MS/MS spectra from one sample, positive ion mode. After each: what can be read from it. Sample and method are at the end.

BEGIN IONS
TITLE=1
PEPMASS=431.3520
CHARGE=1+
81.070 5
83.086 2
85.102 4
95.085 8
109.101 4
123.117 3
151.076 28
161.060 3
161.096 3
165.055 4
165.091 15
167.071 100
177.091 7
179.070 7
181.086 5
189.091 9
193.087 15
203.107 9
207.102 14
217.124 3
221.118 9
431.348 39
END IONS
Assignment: Ion C28H47O3+, likely [M+H]+ of C28H46O3; structure open. Estimated probability 0.74. Retention 393 s.
Annotated peaks: 81.070 C6H9+; 95.085 C7H11+; 151.076 C9H11O2+; 165.055 C9H9O3+; 165.091 C10H13O2+; 167.071 C9H11O3+; 177.091 C11H13O2+; 179.070 C10H11O3+; 181.086 C10H13O3+; 189.091 C12H13O2+; 193.087 C11H13O3+; 203.107 C13H15O2+; 207.102 C12H15O3+; 221.118 C13H17O3+; 431.348 precursor
Candidates for C28H46O3 [M+H]+, with the chance of each: 0.25 CC(=CCC1=C(O)C(C)=C(C)C(=O)C1=O)CCCC(C)CCCC(C)CCCC(C)C; 0.19 CC1=C(C)C2=C(CCC(C)(CCCC(C)CCCC(C)CCCC(C)C)O2)C(=O)C1=O; 0.03 2-hexadecyl-2,7,8-trimethyl-3,4-dihydrochromene-5,6-dione, CCCCCCCCCCCCCCCCC1(C)CCC2=C(O1)C(C)=C(C)C(=O)C2=O; 0.53 none of these

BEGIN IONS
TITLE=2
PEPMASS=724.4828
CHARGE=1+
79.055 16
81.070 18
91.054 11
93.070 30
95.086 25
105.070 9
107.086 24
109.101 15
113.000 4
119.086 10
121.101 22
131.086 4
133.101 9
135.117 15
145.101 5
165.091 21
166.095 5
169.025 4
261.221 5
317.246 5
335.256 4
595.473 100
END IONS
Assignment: Low-mass fragments fit 145.101 C11H13+, 135.117 C10H15+, 133.101 C10H13+, 121.101 C9H13+, 119.086 C9H11+, 109.101 C8H13+, 107.086 C8H11+, 105.070 C8H9+, 95.086 C7H11+, 93.070 C7H9+, 91.054 C7H7+, 81.070 C6H9+, 79.055 C6H7+. Ranked ion formulas (unconfirmed): C43H66NO8+ 0.08. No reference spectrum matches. Retention 395 s.

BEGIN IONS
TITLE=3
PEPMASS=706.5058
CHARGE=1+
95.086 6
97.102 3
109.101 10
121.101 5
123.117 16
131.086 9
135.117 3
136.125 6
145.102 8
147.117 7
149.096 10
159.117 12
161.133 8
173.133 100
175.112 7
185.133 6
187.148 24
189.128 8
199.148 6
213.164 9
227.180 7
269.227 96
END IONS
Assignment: Low-mass fragments fit 173.133 C13H17+, 161.133 C12H17+, 159.117 C12H15+, 147.117 C11H15+, 145.102 C11H13+, 131.086 C10H11+, 123.117 C9H15+, 109.101 C8H13+, 95.086 C7H11+. Ranked ion formulas (unconfirmed): C37H73NO9P+ 0.19; C44H68NO6+ 0.13. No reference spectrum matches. Retention 388 s.

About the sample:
Source: Cucumis melo
Acquired on: Q Exactive
Study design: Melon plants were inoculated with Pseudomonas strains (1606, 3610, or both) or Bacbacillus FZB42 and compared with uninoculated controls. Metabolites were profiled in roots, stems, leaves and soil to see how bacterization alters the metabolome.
Sample: material: root; treatment: Pseudomonas 1606
Dataset: bacterized plants
MassIVE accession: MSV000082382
